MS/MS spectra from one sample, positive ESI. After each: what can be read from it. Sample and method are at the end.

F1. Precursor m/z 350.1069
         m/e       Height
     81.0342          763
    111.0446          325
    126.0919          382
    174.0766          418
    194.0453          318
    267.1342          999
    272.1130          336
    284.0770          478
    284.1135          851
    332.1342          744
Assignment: Mass differences fit C6H8O6 to 174.0766. Fragments with one fitting formula: 126.0919 C7H12NO+, 111.0446 C6H7O2+, 81.0342 C5H5O+. Eluted at 1.8 min.

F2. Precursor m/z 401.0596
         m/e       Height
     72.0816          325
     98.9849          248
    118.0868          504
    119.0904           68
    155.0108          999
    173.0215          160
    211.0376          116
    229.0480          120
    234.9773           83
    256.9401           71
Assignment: [M+H]+ of C9H22O13P2; a weak lead is bis(glycerophospho)glycerol, O=P(O)(OCC(O)CO)OCC(O)COP(=O)(O)OCC(O)CO or something close to it. Likely class: Organic phosphoric acids and derivatives. (p = 0.52). Eluted at 1.9 min.
Chance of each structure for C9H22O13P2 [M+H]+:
  bis(glycerophospho)glycerol, O=P(O)(OCC(O)CO)OCC(O)COP(=O)(O)OCC(O)CO, p=0.39
  O=P(O)(OCC(O)CO)OP(=O)(OCC(O)CO)OCC(O)CO, p=0.11
  O=P(O)(O)OCC(O)COP(=O)(O)OCC(O)COCC(O)CO (in silico), p=0.03
  other, p=0.47

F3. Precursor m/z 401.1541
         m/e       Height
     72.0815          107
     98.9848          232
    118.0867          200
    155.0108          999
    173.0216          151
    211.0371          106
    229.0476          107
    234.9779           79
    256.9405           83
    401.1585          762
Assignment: Fragments with one fitting formula: 118.0867 C5H12NO2+, 72.0815 C4H10N+. Eluted at 1.8 min.

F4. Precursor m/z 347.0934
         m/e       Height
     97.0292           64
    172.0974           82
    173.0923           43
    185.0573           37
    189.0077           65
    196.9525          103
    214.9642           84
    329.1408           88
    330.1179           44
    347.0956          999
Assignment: Fragments with one fitting formula: 97.0292 C5H5O2+. Eluted at 1.8 min.

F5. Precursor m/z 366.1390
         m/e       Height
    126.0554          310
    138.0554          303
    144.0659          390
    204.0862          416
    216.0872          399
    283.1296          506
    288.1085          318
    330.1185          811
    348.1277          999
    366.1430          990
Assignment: Mass differences fit 2 H2O to 330.1185, C6H10O5 to 204.0862. Ion formula C14H24NO10+; adduct and structure open. (p = 0.99). Eluted at 1.9 min.

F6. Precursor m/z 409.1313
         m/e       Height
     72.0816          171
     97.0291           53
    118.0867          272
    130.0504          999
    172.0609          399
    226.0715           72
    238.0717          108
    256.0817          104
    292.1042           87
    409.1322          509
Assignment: Fragments with one fitting formula: 130.0504 C5H8NO3+, 118.0867 C5H12NO2+, 97.0291 C5H5O2+, 72.0816 C4H10N+. Eluted at 1.9 min.

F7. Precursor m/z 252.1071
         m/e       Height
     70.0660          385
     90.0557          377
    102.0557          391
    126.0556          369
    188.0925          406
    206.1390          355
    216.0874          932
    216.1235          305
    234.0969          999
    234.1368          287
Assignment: Mass differences fit H2O to 234.0969, 2 H2O to 216.0874, CH2O2 + H2O to 188.0925, C6H10O5 to 90.0557. Best ion formula, uncertain: C9H18NO7+. (p = 0.57). Eluted at 1.8 min.
Chance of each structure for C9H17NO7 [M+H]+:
  CC(OC(C(N)C=O)C(O)C(O)CO)C(=O)O, p=0.07
  CC(O)C(=O)NC1C(O)OC(CO)C(O)C1O (in silico), p=0.03
  other, p=0.90

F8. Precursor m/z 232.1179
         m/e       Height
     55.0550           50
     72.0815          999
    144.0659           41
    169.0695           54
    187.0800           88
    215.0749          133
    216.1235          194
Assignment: Ion C10H18NO5+, likely [M+H]+ of C10H17NO5; structure open. Likely class: Carboxylic acids and derivatives. (p = 0.80). Eluted at 1.8 min.

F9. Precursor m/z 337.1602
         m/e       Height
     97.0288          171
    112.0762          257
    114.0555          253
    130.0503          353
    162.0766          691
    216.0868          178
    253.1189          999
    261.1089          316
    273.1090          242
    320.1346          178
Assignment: Mass differences fit NH3 to 320.1346. Ion C13H25N2O8+, likely [M+H]+ of C13H24N2O8; structure open. (p = 0.89). Eluted at 1.9 min.

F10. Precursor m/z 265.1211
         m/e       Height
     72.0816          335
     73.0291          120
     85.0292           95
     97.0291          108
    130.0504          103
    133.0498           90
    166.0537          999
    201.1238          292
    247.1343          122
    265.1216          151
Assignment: Ion C10H21N2O4S+, likely [M+H]+ of C10H20N2O4S; structure open. Likely class: Carboxylic acids and derivatives. (p = 0.90). Eluted at 1.8 min.
Chance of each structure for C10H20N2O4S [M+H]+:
  CC(C)C(N)C(=O)NC(CC[S+](C)[O-])C(=O)O, p=0.32
  other, p=0.68

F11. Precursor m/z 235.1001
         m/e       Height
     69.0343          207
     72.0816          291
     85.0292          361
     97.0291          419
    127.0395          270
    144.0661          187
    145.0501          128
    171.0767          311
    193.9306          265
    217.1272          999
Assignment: Fragments with one fitting formula: 145.0501 C6H9O4+, 85.0292 C4H5O2+, 69.0343 C4H5O+. Eluted at 1.9 min.

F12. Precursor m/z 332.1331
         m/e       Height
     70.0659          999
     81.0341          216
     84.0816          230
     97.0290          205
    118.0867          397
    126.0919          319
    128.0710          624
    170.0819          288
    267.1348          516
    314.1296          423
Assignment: Mass differences fit C6H10O5 to 170.0819. Fragments with one fitting formula: 170.0819 C8H12NO3+, 128.0710 C6H10NO2+, 126.0919 C7H12NO+, 118.0867 C5H12NO2+, 97.0290 C5H5O2+, 84.0816 C5H10N+, 81.0341 C5H5O+, 70.0659 C4H8N+. Commonly read as 84.0816 (lysine or pipecolate immonium), 70.0659 (proline immonium), though other structures fit. Eluted at 1.9 min.

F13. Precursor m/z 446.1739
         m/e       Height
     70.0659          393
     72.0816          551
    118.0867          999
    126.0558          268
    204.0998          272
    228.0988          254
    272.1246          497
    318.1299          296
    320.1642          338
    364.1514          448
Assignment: Fragments with one fitting formula: 126.0558 C6H8NO2+, 118.0867 C5H12NO2+, 72.0816 C4H10N+, 70.0659 C4H8N+. Commonly read as 70.0659 (proline immonium), though other structures fit. Eluted at 1.8 min.

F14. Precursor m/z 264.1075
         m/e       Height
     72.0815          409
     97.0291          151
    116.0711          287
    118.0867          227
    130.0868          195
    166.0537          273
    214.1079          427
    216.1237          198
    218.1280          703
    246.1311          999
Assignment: Ion C10H18NO7+, likely [M+H]+ of C10H17NO7; structure open. Eluted at 1.8 min.

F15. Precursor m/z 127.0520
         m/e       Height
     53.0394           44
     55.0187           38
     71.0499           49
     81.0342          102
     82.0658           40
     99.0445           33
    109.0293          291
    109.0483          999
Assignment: Fragments with one fitting formula: 81.0342 C5H5O+. Eluted at 1.8 min.

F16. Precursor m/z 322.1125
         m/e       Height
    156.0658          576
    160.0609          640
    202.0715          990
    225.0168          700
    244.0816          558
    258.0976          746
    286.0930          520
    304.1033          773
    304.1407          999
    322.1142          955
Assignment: Mass differences fit H2O to 304.1033, 2 H2O to 286.0930, CH2O2 + H2O to 258.0976, C6H10O5 to 160.0609. Ion formula C12H20NO9+; adduct and structure open. Likely class: Carboxylic acids and derivatives. (p = 0.99). Eluted at 1.8 min.

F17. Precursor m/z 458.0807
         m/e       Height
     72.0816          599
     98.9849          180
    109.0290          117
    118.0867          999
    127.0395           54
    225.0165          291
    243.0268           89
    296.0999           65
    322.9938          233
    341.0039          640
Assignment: Fragments with one fitting formula: 127.0395 C6H7O3+, 118.0867 C5H12NO2+, 109.0290 C6H5O2+, 72.0816 C4H10N+. Formula candidates: C19H21N3NaO5S2+ (98% of fragment height). Eluted at 1.9 min.

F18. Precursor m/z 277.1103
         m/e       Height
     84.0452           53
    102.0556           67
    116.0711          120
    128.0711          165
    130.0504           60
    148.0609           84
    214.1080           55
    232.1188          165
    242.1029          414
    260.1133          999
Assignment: Fragments with one fitting formula: 84.0452 C4H6NO+. Eluted at 1.9 min.

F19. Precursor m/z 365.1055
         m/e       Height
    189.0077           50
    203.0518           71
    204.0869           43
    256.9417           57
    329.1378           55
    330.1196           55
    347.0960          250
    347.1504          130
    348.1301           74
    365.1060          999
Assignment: Mass differences fit H2O to 347.0960. Eluted at 1.9 min.

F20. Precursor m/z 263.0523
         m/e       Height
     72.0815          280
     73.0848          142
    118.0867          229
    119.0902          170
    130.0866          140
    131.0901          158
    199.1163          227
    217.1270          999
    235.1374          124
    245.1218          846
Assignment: Best ion formula, uncertain: C11H12NaO6+. This ion alone may not settle the call. Much of the strong signal is not assigned to this ion. Eluted at 1.9 min.

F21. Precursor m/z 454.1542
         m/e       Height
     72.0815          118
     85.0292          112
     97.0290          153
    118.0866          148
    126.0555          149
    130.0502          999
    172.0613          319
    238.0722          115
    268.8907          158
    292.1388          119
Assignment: Mass differences fit C12H20O10 to 130.0502. Fragments with one fitting formula: 172.0613 C7H10NO4+, 130.0502 C5H8NO3+, 126.0555 C6H8NO2+, 118.0866 C5H12NO2+, 97.0290 C5H5O2+, 85.0292 C4H5O2+, 72.0815 C4H10N+. Eluted at 1.9 min.

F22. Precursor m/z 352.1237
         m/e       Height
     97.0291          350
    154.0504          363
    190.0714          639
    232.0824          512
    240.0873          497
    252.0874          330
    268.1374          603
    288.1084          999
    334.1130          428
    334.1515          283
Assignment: Mass differences fit CH2O2 + H2O to 288.1084, C6H10O5 to 190.0714. Ion C13H22NO10+, likely [M+H]+ of C13H21NO10; structure open. (p = 0.85). Eluted at 1.9 min.

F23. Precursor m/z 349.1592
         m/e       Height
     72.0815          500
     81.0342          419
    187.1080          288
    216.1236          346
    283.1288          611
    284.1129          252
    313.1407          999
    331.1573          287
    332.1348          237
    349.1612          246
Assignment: Mass differences fit NH3 to 332.1348, 2 H2O to 313.1407, C6H10O5 to 187.1080. Best ion formula, uncertain: C14H25N2O8+. This ion alone may not settle the call. (p = 0.69). Eluted at 1.9 min.

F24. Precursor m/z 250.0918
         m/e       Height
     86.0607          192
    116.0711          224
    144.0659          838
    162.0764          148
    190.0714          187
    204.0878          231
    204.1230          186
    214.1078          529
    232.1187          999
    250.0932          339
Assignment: Mass differences fit CH2O2 to 204.0878, C2H4O2 to 190.0714. Ion formula C9H16NO7+; adduct and structure open. (p = 0.91). Eluted at 1.8 min.

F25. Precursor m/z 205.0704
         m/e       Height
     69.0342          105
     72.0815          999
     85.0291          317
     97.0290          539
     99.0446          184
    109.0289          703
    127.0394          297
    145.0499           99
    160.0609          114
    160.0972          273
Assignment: Ion formula C8H13O6+; adduct and structure open. (p = 1.00). Eluted at 1.8 min.

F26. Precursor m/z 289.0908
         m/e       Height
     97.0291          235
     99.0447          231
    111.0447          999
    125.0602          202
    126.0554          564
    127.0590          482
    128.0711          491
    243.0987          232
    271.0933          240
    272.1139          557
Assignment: Fragments with one fitting formula: 128.0711 C6H10NO2+, 126.0554 C6H8NO2+, 125.0602 C7H9O2+, 111.0447 C6H7O2+, 99.0447 C5H7O2+, 97.0291 C5H5O2+. Eluted at 1.9 min.

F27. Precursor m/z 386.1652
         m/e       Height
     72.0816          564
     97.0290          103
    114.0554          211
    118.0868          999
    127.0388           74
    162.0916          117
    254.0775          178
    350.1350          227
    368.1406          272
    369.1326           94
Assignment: Fragments with one fitting formula: 118.0868 C5H12NO2+, 114.0554 C5H8NO2+, 97.0290 C5H5O2+, 72.0816 C4H10N+. Eluted at 1.9 min.

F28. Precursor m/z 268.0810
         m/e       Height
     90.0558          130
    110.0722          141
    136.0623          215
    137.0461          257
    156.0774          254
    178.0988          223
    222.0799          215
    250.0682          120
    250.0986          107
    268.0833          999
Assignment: Ion C12H14NO6+, likely [M+H]+ of C12H13NO6; structure open. Eluted at 1.9 min.

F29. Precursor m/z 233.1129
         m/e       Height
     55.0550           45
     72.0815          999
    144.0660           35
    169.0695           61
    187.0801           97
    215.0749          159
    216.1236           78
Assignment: [M+H]+ of C9H16N2O5; a weak lead is H-val-asp-oh, CC(C)C(N)C(=O)NC(CC(=O)O)C(=O)O or something close to it. Likely class: Carboxylic acids and derivatives. (p = 0.69). Eluted at 1.8 min.
Chance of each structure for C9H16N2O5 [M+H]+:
  H-val-asp-oh, CC(C)C(N)C(=O)NC(CC(=O)O)C(=O)O, p=0.69
  other, p=0.31

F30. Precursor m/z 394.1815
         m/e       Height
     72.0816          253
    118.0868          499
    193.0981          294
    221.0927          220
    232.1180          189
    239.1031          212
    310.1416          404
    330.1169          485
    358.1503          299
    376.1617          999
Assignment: Fragments with one fitting formula: 118.0868 C5H12NO2+, 72.0816 C4H10N+. Eluted at 1.9 min.

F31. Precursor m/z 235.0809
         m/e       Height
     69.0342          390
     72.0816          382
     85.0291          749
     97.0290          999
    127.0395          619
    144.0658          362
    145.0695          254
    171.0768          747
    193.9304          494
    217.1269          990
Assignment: Fragments with one fitting formula: 171.0768 C7H11N2O3+, 144.0658 C6H10NO3+, 127.0395 C6H7O3+, 97.0290 C5H5O2+, 85.0291 C4H5O2+, 72.0816 C4H10N+, 69.0342 C4H5O+. Eluted at 1.8 min.

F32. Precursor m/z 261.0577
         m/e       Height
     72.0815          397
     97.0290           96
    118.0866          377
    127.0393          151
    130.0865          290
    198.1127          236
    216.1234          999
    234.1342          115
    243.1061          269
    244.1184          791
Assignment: Fragments with one fitting formula: 97.0290 C5H5O2+. Eluted at 1.9 min.

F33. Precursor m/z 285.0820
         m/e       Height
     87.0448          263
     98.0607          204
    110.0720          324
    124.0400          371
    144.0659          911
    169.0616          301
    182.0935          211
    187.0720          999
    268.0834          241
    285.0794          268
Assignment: Fragments with one fitting formula: 169.0616 C7H9N2O3+, 144.0659 C6H10NO3+, 124.0400 C6H6NO2+, 110.0720 C5H8N3+, 98.0607 C5H8NO+, 87.0448 C4H7O2+. Commonly read as 110.0720 (histidine immonium), though other structures fit. Formula candidates: C10H13N4O6+ (78% of fragment height). Eluted at 1.8 min.

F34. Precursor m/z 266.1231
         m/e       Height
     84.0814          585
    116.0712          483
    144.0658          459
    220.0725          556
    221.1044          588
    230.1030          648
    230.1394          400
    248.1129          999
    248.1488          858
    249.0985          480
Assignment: Mass differences fit NH3 to 249.0985, H2O to 248.1129, 2 H2O to 230.1030. Ion C10H20NO7+, likely [M+H]+ of C10H19NO7; structure open. (p = 0.96). Eluted at 1.8 min.

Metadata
Source given for the study: cereal vinegar sediment (food)
Instrument: Q Exactive HF-X
Material: cereal vinegar sediment
Extract: 80% methanol
Method: positive mode, HSS T3, Q Exactive HF-X
Dataset: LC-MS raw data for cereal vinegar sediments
